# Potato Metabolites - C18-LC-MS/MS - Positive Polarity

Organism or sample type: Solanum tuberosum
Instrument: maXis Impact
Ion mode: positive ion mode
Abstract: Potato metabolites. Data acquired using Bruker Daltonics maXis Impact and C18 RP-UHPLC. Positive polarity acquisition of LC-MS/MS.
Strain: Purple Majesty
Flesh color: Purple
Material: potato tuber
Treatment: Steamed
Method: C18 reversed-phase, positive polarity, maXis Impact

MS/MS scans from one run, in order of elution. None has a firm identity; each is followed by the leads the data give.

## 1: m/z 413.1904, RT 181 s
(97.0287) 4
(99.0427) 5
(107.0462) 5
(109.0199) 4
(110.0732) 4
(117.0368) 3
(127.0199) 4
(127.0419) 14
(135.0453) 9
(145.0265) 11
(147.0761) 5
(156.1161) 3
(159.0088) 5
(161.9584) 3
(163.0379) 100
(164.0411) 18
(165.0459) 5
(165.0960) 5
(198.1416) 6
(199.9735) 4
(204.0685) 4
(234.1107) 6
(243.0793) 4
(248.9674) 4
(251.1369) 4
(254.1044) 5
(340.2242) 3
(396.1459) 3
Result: Best ion formula, uncertain: C19H29N2O8+. A better scan would help confirm this.
Chance of each structure for C19H28N2O8 [M+H]+: O=C(C=Cc1ccc(O)c(O)c1)NCCCCNCC(=O)C(O)C(O)C(O)CO (in silico) 0.10 | other 0.90

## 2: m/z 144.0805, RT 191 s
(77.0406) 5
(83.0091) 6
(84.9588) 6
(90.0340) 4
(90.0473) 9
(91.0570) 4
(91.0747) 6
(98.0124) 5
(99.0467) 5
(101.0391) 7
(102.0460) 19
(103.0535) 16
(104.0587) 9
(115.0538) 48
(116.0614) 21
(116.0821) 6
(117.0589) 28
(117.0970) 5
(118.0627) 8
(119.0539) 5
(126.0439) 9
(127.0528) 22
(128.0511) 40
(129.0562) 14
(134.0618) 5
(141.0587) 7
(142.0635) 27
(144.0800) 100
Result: Ion formula C10H10N+; adduct and structure open.

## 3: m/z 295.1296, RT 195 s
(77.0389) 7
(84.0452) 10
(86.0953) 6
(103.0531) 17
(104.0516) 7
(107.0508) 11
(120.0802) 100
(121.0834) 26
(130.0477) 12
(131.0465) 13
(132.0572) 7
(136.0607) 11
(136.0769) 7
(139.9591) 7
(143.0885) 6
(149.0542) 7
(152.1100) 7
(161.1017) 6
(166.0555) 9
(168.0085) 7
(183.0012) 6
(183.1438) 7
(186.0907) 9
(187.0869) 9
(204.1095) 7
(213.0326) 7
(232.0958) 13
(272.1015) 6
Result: Fragment formulas: 232.0958 C13H14NO3+, 120.0802 C8H10N+, 103.0531 C8H7+. Likely formula C14H18N2O5 ([M+H]+, ion C14H19N2O5+). Class: Carboxylic acids and derivatives.
Chance of each structure for C14H18N2O5 [M+H]+: Glutamylphenylalanine, NC(CCC(=O)NC(Cc1ccccc1)C(=O)O)C(=O)O 0.26 | other 0.74

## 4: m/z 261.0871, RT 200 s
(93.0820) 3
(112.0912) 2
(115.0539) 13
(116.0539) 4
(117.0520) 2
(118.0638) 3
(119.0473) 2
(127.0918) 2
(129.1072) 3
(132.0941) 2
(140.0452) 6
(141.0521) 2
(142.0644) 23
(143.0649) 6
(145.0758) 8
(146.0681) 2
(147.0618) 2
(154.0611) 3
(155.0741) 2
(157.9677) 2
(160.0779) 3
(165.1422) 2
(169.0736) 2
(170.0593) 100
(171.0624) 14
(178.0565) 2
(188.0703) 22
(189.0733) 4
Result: [M+H]+ of C13H12N2O4; best candidate, uncertain: O=C(O)C1Cc2c([nH]c3ccccc23)C(C(=O)O)N1.
Chance of each structure for C13H12N2O4 [M+H]+: O=C(O)C1Cc2c([nH]c3ccccc23)C(C(=O)O)N1 0.57 | other 0.43

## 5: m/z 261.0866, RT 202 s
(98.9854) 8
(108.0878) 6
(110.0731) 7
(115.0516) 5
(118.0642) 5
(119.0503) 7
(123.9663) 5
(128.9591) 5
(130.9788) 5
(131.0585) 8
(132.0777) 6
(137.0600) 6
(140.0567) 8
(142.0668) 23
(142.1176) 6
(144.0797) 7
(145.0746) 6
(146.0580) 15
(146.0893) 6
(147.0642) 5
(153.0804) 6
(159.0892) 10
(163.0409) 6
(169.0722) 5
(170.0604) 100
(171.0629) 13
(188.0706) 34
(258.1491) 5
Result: Best ion formula, uncertain: C13H13N2O4+.
Chance of each structure for C13H12N2O4 [M+H]+: O=C(O)C1Cc2c([nH]c3ccccc23)C(C(=O)O)N1 0.39 | other 0.61

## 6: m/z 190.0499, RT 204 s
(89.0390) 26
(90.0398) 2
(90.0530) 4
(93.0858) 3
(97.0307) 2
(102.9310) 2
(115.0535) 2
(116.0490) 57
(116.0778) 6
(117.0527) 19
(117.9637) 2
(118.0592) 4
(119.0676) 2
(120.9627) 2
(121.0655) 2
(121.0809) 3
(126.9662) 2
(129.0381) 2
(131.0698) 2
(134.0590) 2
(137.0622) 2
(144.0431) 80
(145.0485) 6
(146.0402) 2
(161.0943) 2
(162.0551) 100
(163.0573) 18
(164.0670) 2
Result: [M+H]+ of C10H7NO3, probably Kynurenic acid, O=C(O)c1cc(=O)c2ccccc2[nH]1. Class: Quinolines and derivatives.
Chance of each structure for C10H7NO3 [M+H]+: Kynurenic acid, O=C(O)c1cc(=O)c2ccccc2[nH]1 0.76 | 8-hydroxy-2-quinolinecarboxylic acid, O=C(O)c1ccc2cccc(O)c2n1 0.05 | other 0.19

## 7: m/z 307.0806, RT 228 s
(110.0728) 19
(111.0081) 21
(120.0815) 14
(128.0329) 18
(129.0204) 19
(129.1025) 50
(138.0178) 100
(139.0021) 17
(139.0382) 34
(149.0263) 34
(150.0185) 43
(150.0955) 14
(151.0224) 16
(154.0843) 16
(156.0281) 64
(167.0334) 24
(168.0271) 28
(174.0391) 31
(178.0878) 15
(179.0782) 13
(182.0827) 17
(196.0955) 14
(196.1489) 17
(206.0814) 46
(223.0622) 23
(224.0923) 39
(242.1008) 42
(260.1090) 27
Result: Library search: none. No formula scored well. Fragments with one fitting formula: 129.1025 C6H13N2O+, 120.0815 C8H10N+, 111.0081 C5H3O3+.

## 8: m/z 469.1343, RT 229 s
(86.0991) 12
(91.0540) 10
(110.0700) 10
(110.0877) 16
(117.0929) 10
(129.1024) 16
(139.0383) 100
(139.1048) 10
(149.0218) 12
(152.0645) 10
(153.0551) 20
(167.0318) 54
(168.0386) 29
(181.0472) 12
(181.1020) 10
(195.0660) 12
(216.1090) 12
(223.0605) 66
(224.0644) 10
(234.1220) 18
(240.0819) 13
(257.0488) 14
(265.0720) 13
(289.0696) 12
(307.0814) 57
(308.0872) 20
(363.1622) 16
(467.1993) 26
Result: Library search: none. No formula scored well. Precursor loses C6H10O5 to 307.0814, C6H12O6 to 289.0696. Fragments with one fitting formula: 91.0540 C7H7+.

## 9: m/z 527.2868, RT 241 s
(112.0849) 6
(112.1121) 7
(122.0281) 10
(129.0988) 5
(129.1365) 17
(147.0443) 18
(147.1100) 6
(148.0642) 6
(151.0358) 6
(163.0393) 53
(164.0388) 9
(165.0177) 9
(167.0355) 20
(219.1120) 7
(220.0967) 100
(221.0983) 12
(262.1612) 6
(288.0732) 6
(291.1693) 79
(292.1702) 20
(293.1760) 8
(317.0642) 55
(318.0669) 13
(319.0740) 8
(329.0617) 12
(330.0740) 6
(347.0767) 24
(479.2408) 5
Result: Likely formula C28H38N4O6 ([M+H]+, ion C28H39N4O6+).
Chance of each structure for C28H38N4O6 [M+H]+: O=C(C=Cc1ccc(O)c(O)c1)NCCCNCCCCNCCCNC(=O)C=Cc1ccc(O)c(O)c1 0.47 | NCCCN(CCCCN(CCCN)C(=O)C=Cc1ccc(O)c(O)c1)C(=O)C=Cc1ccc(O)c(O)c1 0.17 | other 0.36

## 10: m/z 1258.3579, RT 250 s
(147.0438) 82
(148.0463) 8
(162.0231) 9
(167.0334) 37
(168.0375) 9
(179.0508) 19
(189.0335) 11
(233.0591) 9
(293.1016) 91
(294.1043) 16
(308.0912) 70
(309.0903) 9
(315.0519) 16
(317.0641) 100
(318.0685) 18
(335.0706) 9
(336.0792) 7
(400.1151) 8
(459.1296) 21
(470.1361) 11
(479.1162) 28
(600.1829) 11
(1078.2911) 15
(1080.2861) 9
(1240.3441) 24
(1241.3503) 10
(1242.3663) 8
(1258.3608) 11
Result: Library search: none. No formula scored well. Precursor loses H2O to 1240.3441, C6H12O6 to 1078.2911.

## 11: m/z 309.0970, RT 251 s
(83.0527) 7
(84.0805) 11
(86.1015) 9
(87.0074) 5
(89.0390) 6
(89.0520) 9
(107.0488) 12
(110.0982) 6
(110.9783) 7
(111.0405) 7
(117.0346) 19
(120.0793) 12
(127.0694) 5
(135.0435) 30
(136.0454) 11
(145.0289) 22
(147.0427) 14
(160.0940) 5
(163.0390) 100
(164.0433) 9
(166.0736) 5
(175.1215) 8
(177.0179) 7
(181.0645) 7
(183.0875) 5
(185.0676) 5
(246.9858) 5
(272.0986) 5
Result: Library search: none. No formula scored well. Precursor loses C6H10O4 to 163.0390, C6H10O5 to 147.0427. Fragments with one fitting formula: 89.0390 C7H5+, 87.0074 C3H3O3+, 84.0805 C5H10N+.

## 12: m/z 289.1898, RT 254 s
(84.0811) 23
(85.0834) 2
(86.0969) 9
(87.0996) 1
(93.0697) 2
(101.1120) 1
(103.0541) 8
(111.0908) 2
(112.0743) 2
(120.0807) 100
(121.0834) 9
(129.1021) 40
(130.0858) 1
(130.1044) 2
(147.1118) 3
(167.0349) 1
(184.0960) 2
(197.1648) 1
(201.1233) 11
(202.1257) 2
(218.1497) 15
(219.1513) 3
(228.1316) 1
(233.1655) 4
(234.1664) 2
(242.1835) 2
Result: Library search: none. Candidate ion formulas, none certain: C17H25N2O2+, score 0.30. Fragments with one fitting formula: 120.0807 C8H10N+, 86.0969 C5H12N+, 84.0811 C5H10N+. Commonly read as 120.0807 (phenylalanine immonium), 84.0811 (lysine or pipecolate immonium), though other structures fit.

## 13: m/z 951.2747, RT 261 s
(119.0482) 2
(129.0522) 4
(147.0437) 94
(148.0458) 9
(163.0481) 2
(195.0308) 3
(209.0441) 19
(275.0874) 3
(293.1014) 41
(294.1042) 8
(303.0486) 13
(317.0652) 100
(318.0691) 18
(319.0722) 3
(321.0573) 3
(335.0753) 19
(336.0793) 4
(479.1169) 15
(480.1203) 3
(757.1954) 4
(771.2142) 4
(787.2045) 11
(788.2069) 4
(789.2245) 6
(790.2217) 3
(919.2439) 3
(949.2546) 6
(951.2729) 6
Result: Best ion formula, uncertain: C43H51O24+.

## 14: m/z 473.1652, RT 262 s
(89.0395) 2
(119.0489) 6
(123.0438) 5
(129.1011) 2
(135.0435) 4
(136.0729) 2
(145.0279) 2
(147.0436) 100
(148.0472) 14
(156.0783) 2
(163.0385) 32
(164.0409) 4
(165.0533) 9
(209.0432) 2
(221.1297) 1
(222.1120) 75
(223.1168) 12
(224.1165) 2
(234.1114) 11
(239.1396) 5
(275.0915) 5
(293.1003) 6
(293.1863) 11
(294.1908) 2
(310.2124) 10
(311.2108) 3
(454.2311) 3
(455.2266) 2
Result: Best ion formula, uncertain: C21H29O12+.

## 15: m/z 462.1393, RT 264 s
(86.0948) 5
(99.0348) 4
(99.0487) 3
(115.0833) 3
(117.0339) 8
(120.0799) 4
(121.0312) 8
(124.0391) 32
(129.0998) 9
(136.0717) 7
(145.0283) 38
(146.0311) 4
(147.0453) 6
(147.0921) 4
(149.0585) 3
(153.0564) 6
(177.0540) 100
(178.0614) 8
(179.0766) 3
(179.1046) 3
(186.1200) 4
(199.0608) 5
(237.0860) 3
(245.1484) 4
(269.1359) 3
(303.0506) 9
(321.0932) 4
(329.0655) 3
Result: Best ion formula, uncertain: C22H24NO10+.
